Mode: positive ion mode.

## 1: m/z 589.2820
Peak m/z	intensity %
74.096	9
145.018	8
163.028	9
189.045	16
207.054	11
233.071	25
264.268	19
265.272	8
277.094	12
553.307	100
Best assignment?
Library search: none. No formula scored well. Neutral losses: HCl to 553.307. By mass alone: 74.096 C4H12N+. tR 906 s. CE 32.

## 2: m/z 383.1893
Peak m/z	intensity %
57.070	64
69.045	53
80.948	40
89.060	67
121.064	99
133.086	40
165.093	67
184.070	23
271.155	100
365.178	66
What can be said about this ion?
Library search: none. No formula scored well. Neutral losses: H2O to 365.178. By mass alone: 133.086 C6H13O3+, 89.060 C4H9O2+, 69.045 C3H5N2+, 57.070 C4H9+. Possible markers: 133.086 (polyethylene glycol unit), 89.060 (polyethylene glycol unit). The spectrum may be mixed. tR 901 s. CE 32.

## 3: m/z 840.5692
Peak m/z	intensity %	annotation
87.044	34	C4H7O2+
89.060	100	C4H9O2+
121.064	20	C8H9O+
131.070	15	C6H11O3+
133.086	86	C6H13O3+
165.091	13	C10H13O2+
177.112	27	C8H17O4+
184.074	14	C9H12O4+•
233.189	38
277.216	40	C18H29O2+
Identity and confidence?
Likely formula C42H78O15 ([M+NH4]+, ion C42H82NO15+). tR 914 s. CE 32.
Possible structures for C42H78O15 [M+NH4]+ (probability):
Triton X-100.14, CC(C)(C)CC(C)(C)c1ccc(OCCOCCOCCOCCOCCOCCOCCOCCOCCOCCOCCOCCOCCOCCO)cc1, p=0.30
CCCCCCCCc1ccc(OCCOCCOCCOCCOCCOCCOCCOCCOCCOCCOCCOCCOCCOCCO)cc1, p=0.15
something else, p=0.55

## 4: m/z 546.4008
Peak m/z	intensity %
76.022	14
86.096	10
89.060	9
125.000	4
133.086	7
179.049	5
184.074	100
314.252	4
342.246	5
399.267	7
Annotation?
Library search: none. No formula scored well. By mass alone: 133.086 C6H13O3+, 89.060 C4H9O2+, 86.096 C5H12N+. tR 934 s. CE 32.

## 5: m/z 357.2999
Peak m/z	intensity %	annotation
57.070	48	C4H9+
69.070	46	C5H9+
95.086	45	C7H11+
97.102	46	C7H13+
121.102	48	C9H13+
202.875	49
228.132	62
265.253	100	C18H33O+ (C3H8O3 lost)
290.963	45
339.288	85	C21H39O3+ (H2O lost)
What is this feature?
Likely formula C21H40O4 ([M+H]+, ion C21H41O4+). The spectrum may be mixed. tR 896 s. CE 32.

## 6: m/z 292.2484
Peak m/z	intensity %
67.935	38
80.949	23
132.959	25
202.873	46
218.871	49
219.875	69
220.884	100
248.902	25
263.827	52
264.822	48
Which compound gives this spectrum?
The ion is C15H34NO4+. Another ion of the same compound would help confirm this. Some main peaks are unassigned, so the spectrum may be mixed. tR 880 s. CE 32.

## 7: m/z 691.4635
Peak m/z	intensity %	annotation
57.070	40	C4H9+
87.044	24	C4H7O2+
89.060	100	C4H9O2+
121.065	23	C8H9O+
133.086	74	C6H13O3+
147.081	15	C10H11O+
165.091	13	C10H13O2+
177.111	20	C8H17O4+
233.190	30	C16H25O+
277.216	38	C18H29O2+
Annotation?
[M+H]+ of C36H66O12; best candidate, uncertain: Octoxynol-11, CC(C)(C)CC(C)(C)c1ccc(OCCOCCOCCOCCOCCOCCOCCOCCOCCOCCOCCO)cc1. tR 909 s. CE 32.
Possible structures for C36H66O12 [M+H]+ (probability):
Octoxynol-11, CC(C)(C)CC(C)(C)c1ccc(OCCOCCOCCOCCOCCOCCOCCOCCOCCOCCOCCO)cc1, p=0.53
CCCCCCCCc1ccc(OCCOCCOCCOCCOCCOCCOCCOCCOCCOCCOCCO)cc1, p=0.05
something else, p=0.42

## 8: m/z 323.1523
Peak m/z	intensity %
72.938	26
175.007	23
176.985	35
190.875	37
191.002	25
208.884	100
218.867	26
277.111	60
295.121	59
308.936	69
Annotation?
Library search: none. No formula scored well. Neutral losses: C2H4 to 295.121, C2H6O to 277.111. The spectrum may be mixed. tR 909 s. CE 32.

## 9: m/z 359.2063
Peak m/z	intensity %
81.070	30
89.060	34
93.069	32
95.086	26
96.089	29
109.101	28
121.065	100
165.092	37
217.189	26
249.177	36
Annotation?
Tentative composition C18H31O7+. This spectrum alone may not be enough to confirm it. The spectrum may be mixed. tR 905 s. CE 32.

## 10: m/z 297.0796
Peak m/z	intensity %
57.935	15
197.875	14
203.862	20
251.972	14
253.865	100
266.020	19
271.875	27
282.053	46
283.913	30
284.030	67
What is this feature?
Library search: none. No formula scored well. tR 888 s. CE 32.

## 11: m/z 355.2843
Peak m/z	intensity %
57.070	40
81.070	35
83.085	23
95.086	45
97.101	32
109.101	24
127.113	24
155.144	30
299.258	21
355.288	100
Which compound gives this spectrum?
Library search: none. Candidate ion formulas, none certain: C21H39O4+ (77% of fragment height). The first would be C21H38O4 as [M+H]+. Under C21H39O4+: peaks explained: 299.258 C18H35O3+, 155.144 C10H19O+, 109.101 C8H13+, 97.101 C7H13+, 95.086 C7H11+, 83.085 C6H11+, 81.070 C6H9+, 57.070 C4H9+. tR 900 s. CE 32.

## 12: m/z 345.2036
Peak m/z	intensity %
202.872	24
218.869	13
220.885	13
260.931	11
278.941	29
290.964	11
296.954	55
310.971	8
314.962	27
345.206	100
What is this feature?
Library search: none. No formula scored well. The spectrum may be mixed. tR 920 s. CE 32.

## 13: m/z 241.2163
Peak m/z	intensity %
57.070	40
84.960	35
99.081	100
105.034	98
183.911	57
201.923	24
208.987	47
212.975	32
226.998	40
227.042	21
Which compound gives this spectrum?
Likely formula C15H28O2 ([M+H]+, ion C15H29O2+). The spectrum may be mixed. tR 901 s. CE 32.

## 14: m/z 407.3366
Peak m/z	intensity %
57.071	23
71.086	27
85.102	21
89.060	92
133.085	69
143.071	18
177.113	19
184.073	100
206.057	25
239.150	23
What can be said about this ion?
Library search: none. No formula scored well. By mass alone: 89.060 C4H9O2+, 85.102 C6H13+, 71.086 C5H11+, 57.071 C4H9+. Possible markers: 89.060 (polyethylene glycol unit). tR 948 s. CE 32.

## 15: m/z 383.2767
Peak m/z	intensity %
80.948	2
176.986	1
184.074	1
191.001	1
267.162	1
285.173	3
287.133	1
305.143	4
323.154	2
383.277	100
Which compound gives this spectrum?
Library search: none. No formula scored well. tR 957 s. CE 32.

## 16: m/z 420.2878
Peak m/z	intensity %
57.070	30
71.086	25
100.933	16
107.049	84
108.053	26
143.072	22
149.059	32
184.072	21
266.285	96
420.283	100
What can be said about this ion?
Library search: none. Candidate ion formulas, none certain: C21H43NO5P+ (61% of fragment height). By mass alone: 107.049 C7H7O+, 71.086 C5H11+, 57.070 C4H9+. tR 961 s. CE 32.

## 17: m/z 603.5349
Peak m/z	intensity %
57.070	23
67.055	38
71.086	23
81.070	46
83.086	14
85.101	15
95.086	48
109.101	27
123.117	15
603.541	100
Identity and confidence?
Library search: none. Candidate ion formulas, none certain: C39H71O4+ (89% of fragment height). The first would be C39H70O4 as [M+H]+. Under C39H71O4+: peaks explained: 123.117 C9H15+, 109.101 C8H13+, 95.086 C7H11+, 85.101 C6H13+, 83.086 C6H11+, 81.070 C6H9+, 71.086 C5H11+, 67.055 C5H7+, 57.070 C4H9+. tR 972 s. CE 32.

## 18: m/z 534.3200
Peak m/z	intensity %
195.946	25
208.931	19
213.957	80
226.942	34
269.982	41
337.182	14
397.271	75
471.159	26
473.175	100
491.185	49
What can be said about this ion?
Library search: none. No formula scored well. The spectrum may be mixed. tR 953 s. CE 32.

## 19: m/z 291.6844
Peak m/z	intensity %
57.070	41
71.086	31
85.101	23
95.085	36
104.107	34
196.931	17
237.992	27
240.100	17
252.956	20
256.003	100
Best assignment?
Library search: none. No formula scored well. By mass alone: 85.101 C6H13+, 71.086 C5H11+, 57.070 C4H9+. The spectrum may be mixed. tR 942 s. CE 32.

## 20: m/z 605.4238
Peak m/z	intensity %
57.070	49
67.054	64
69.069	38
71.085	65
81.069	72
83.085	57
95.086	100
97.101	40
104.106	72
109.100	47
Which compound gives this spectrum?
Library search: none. No formula scored well. By mass alone: 95.086 C7H11+, 69.069 C5H9+, 57.070 C4H9+. tR 951 s. CE 32.

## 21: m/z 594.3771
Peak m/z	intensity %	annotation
60.081	2
86.096	12	C5H12N+
104.106	2
125.000	7	C2H6O4P+
184.073	100	C5H15NO4P+
594.373	8	C29H57NO9P+ (precursor)
Which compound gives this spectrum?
Probably PC 21:1;O, C29H57NO9P, as [M]+. tR 946 s. CE 32.

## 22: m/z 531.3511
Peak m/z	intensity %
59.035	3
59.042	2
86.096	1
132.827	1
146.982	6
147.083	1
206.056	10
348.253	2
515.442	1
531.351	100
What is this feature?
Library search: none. No formula scored well. By mass alone: 86.096 C5H12N+. tR 920 s. CE 32.

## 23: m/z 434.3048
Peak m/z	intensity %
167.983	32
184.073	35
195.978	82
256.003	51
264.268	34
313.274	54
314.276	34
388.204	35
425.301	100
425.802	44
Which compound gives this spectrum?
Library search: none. No formula scored well. tR 971 s. CE 32.

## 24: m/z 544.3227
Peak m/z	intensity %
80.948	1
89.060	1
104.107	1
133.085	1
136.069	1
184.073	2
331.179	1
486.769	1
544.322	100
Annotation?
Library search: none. No formula scored well. By mass alone: 104.107 C5H14NO+, 89.060 C4H9O2+. Possible markers: 104.107 (choline), 89.060 (polyethylene glycol unit). tR 916 s. CE 32.

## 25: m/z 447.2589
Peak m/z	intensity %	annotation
80.948	7
89.060	51	C4H9O2+
91.054	9	C7H7+
93.070	18	C7H9+
121.065	100	C8H9O+
133.085	33	C6H13O3+
147.081	7	C10H11O+
165.091	42	C10H13O2+
177.112	8	C8H17O4+
209.118	9	C12H17O3+
Identity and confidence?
[M+H]+ of C22H38O9; best candidate, uncertain: OCCOCCOCCOCCOCCOCCOCCOCCOc1ccccc1. tR 908 s. CE 32.
Possible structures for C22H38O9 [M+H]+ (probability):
OCCOCCOCCOCCOCCOCCOCCOCCOc1ccccc1, p=0.63
something else, p=0.37

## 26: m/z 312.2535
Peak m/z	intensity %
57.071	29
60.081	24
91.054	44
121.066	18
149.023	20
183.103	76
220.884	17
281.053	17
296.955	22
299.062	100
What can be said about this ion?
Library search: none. No formula scored well. By mass alone: 91.054 C7H7+, 60.081 C3H10N+. Possible markers: 91.054 (benzyl or tropylium). The spectrum may be mixed. tR 891 s. CE 32.

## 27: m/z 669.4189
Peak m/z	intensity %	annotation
111.042	2	C4H8NaO2+
127.037	2	C4H8NaO3+
155.068	3	C6H12NaO3+
171.063	3	C6H12NaO4+
199.094	3	C8H16NaO4+
215.089	1	C8H16NaO5+
243.120	3	C10H20NaO5+
331.173	2	C14H28NaO7+
419.224	2	C18H36NaO9+
669.419	100	C34H62NaO11+ (precursor)
Best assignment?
Tentatively Oxtoxynol-10, CC(C)(C)CC(C)(C)c1ccc(OCCOCCOCCOCCOCCOCCOCCOCCOCCOCCO)cc1 or a related isomer (C34H62O11, [M+Na]+). tR 907 s. CE 32.
Possible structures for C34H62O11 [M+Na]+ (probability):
Oxtoxynol-10, CC(C)(C)CC(C)(C)c1ccc(OCCOCCOCCOCCOCCOCCOCCOCCOCCOCCO)cc1, p=0.37
CCOC(COCCOCCOCCOCCOCCOCCOCCOCCO)Oc1ccc(C(C)(C)CC(C)(C)C)cc1, p=0.05
CC(C)(C)CC(C)(C)c1ccccc1OCCOCCOCCOCCOCCOCCOCCOCCOCCOCCO, p=0.03
something else, p=0.55

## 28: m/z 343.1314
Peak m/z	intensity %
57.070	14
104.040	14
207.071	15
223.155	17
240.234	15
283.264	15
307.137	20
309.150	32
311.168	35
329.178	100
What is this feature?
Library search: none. No formula scored well. By mass alone: 57.070 C4H9+. tR 962 s. CE 32.

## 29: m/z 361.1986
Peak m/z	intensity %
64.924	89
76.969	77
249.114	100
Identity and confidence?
Tentative composition C19H30NaO5+. The spectrum may be mixed. tR 897 s. CE 32.

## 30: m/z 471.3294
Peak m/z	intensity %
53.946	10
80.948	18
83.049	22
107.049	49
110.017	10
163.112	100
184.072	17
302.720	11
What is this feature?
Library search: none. No formula scored well. By mass alone: 163.112 C11H15O+, 83.049 C5H7O+. tR 961 s. CE 32.

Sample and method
Acquired on: Thermo Q Exactive HF-X Orbitrap
Run details: run type: pooled QC; chromatography: Reversed phase; Acquity UPLC HSS T3 C18 (100 x 2.1mm, 1.8um); material: Seminal plasma
Dataset: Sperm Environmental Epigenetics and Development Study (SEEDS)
